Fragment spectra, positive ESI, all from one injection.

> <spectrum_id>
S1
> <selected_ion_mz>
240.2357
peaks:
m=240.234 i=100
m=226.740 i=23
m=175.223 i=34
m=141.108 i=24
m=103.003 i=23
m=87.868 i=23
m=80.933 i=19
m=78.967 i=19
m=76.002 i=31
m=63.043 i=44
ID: Not annotated. Elutes at 606 s. Energy setting: 15.

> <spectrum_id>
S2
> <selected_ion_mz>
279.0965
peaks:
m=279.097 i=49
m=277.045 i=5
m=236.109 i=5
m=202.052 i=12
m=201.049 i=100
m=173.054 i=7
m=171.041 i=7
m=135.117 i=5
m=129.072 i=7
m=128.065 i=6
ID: Mass differences fit C6H6 to 201.049. Elutes at 607 s. Energy setting: 15.

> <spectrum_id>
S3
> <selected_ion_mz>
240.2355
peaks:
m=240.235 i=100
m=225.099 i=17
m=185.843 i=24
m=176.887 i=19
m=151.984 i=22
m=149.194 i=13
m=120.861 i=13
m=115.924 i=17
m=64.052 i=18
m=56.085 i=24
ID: Not annotated. Elutes at 608 s. Energy setting: 15.

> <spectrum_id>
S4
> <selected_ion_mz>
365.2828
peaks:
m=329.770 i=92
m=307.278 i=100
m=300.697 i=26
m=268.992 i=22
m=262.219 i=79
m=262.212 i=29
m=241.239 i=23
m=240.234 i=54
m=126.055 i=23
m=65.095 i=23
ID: Unassigned. Elutes at 608 s. Energy setting: 15.

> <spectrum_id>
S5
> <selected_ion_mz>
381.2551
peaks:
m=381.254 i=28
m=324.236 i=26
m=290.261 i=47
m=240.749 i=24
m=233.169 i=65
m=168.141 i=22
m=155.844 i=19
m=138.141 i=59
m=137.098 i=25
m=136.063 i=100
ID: Candidate ion formulas, none certain: C21H37N2O2S+ (score 0.12, explains 62%). Elutes at 609 s. Energy setting: 15.

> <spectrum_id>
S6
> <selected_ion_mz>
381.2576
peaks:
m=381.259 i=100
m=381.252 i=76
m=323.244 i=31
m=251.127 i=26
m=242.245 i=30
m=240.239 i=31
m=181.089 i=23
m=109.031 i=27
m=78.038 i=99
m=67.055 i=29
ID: Mass differences fit C2H8NO4P to 240.239. Elutes at 612 s. Energy setting: 15.

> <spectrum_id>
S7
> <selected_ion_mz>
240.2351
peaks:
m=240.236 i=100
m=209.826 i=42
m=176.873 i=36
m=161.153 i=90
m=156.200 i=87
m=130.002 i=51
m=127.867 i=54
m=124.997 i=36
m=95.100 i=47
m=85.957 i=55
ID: Unassigned. Elutes at 612 s. Energy setting: 15.

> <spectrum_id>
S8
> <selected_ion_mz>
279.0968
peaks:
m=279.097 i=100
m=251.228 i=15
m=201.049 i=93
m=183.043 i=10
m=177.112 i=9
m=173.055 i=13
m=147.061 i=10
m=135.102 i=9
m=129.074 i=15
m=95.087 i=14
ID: Mass differences fit C6H6 to 201.049. Elutes at 614 s. Energy setting: 15.

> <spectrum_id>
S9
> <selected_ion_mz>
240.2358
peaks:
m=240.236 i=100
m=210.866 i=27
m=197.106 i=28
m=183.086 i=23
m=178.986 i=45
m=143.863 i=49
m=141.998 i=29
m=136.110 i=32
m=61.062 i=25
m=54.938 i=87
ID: No annotation. Elutes at 616 s. Energy setting: 15.

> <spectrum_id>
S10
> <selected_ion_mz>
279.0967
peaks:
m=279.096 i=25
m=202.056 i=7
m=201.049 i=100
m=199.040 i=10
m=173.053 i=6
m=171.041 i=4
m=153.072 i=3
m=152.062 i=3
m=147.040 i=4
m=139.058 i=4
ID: Mass differences fit C6H6 to 201.049. Elutes at 618 s. Energy setting: 15.

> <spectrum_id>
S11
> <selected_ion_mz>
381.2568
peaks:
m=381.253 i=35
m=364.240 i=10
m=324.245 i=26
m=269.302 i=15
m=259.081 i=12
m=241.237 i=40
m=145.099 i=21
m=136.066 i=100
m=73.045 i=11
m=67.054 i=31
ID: Candidate ion formulas, none certain: C21H37N2O2S+ (score 0.10, explains 60%). Elutes at 618 s. Energy setting: 15.

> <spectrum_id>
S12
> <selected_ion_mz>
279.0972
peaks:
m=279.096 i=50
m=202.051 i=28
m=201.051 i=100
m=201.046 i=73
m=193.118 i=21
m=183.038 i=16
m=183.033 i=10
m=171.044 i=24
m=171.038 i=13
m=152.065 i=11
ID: Mass differences fit C6H6 to 201.051. Elutes at 619 s. Energy setting: 15.

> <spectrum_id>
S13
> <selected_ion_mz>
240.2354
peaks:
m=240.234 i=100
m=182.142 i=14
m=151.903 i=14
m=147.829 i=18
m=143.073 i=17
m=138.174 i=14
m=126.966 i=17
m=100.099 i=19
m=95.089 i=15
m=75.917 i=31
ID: No annotation. Elutes at 622 s. Energy setting: 15.

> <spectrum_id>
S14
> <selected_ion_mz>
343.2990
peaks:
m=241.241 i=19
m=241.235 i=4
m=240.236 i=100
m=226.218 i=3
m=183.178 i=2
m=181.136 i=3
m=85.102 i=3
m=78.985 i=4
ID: Composition C19H39N2O3+; not identified further. This scan alone may not settle the call. Much of the strong signal is not assigned to this ion. Elutes at 622 s. Energy setting: 15.

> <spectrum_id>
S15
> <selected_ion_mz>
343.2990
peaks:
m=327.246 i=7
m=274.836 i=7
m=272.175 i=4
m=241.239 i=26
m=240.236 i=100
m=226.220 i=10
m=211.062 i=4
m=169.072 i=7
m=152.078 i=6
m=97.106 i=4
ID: Composition C19H39N2O3+; not identified further. This scan alone may not settle the call. Much of the strong signal is not assigned to this ion. Elutes at 624 s. Energy setting: 15.

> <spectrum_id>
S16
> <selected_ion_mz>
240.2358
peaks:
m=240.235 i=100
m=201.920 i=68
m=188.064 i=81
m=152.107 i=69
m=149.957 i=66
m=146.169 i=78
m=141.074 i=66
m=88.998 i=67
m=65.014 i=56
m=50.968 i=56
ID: Unknown. Elutes at 625 s. Energy setting: 15.

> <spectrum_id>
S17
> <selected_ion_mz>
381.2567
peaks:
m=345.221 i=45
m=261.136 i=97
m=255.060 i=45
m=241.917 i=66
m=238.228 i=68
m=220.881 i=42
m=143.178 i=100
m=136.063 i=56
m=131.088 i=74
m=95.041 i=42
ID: Unassigned. Elutes at 626 s. Energy setting: 15.

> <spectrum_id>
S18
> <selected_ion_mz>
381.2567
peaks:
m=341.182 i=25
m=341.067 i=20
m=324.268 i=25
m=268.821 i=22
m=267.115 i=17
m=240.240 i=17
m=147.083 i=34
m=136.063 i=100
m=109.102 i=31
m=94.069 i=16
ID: Candidate ion formulas, none certain: C21H37N2O2S+ (score 0.11, explains 54%). Mass differences fit C2H8NO4P to 240.240. Elutes at 626 s. Energy setting: 15.

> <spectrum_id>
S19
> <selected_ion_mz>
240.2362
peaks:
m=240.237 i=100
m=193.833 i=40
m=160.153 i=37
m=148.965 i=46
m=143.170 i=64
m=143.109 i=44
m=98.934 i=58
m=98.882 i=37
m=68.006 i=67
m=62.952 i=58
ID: No confident match or formula. Elutes at 627 s. Energy setting: 15.

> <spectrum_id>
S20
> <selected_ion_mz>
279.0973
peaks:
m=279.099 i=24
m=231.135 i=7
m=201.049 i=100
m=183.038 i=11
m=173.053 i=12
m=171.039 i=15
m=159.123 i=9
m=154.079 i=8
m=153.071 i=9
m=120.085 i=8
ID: Mass differences fit C6H6 to 201.049. Elutes at 627 s. Energy setting: 15.

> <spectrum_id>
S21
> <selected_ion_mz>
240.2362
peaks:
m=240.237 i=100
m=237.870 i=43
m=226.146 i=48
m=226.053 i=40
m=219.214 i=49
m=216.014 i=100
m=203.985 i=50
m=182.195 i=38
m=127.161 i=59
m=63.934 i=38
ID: Unassigned. Elutes at 628 s. Energy setting: 15.

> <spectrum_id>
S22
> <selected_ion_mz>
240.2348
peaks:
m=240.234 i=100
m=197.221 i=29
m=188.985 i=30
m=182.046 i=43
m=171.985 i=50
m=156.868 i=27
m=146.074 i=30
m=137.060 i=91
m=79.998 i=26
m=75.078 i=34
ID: No confident match or formula. Elutes at 630 s. Energy setting: 15.

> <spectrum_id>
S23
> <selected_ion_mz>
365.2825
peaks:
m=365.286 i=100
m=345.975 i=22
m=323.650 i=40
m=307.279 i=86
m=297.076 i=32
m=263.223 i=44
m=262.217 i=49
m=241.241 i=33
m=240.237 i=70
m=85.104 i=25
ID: No confident match or formula. Elutes at 630 s. Energy setting: 15.

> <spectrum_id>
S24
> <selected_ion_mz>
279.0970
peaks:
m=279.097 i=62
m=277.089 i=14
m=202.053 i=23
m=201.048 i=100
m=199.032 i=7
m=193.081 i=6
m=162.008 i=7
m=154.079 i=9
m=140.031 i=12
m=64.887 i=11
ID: Mass differences fit C6H6 to 201.048. Elutes at 630 s. Energy setting: 15.

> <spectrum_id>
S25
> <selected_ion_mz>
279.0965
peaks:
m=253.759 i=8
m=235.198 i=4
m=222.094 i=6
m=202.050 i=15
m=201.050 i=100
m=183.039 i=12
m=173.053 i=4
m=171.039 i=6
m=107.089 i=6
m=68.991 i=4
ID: Candidate ion formulas, none certain: C13H15N2O5+ (score 0.49, explains 49%). Mass differences fit C6H6 to 201.050. Elutes at 631 s. Energy setting: 15.

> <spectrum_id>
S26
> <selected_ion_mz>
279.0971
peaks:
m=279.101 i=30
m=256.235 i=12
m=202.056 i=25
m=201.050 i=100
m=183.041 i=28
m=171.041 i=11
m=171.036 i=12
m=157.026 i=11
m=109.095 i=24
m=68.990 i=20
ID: Mass differences fit C6H6 to 201.050. Elutes at 632 s. Energy setting: 15.

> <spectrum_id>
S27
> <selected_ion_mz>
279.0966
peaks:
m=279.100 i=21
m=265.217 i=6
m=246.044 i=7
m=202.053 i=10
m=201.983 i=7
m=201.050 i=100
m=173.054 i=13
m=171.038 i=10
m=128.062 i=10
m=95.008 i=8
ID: Mass differences fit C6H6 to 201.050. Elutes at 633 s. Energy setting: 15.

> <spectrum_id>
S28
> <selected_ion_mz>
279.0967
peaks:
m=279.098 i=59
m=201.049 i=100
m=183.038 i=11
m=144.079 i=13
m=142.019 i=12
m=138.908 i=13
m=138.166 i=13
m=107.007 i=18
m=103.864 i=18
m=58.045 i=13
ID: Candidate ion formulas, none certain: C13H15N2O5+ (score 0.22, explains 42%). Mass differences fit C6H6 to 201.049. Elutes at 634 s. Energy setting: 15.

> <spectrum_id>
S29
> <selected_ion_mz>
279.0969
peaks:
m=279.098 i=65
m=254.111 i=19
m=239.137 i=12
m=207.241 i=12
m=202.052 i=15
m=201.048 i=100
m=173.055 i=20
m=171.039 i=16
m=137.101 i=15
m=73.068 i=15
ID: Candidate ion formulas, none certain: C13H15N2O5+ (score 0.28, explains 44%). Mass differences fit C6H6 to 201.048. Elutes at 635 s. Energy setting: 15.

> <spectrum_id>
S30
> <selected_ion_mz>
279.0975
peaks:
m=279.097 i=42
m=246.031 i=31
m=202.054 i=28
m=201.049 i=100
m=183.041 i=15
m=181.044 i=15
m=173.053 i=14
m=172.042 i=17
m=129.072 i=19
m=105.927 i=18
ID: Mass differences fit C6H6 to 201.049. Elutes at 635 s. Energy setting: 15.

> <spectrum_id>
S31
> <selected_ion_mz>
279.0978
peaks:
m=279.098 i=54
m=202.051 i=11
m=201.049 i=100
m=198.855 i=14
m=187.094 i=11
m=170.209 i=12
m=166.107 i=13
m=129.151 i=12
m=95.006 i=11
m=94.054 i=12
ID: Mass differences fit C6H6 to 201.049. Elutes at 637 s. Energy setting: 15.

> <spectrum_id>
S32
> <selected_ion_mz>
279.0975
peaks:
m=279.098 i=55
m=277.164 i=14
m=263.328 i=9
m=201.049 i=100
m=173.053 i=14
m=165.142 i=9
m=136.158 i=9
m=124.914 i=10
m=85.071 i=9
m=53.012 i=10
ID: Candidate ion formulas, none certain: C13H15N2O5+ (score 0.10, explains 27%). Mass differences fit C6H6 to 201.049. Elutes at 638 s. Energy setting: 15.

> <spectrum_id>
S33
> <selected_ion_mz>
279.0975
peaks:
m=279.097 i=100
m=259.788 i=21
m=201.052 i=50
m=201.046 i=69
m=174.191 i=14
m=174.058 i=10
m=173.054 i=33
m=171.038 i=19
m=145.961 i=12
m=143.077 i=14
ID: Mass differences fit C6H6 to 201.052. Elutes at 638 s. Energy setting: 15.

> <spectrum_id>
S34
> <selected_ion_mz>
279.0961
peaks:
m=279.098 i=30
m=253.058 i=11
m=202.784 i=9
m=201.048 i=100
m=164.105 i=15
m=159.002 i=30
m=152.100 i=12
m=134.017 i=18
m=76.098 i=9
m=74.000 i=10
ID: Ion formula probably C18H16OP+. This scan alone may not settle the call. Elutes at 639 s. Energy setting: 15.

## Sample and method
Acquired on: Waters SYNAPT G2-S
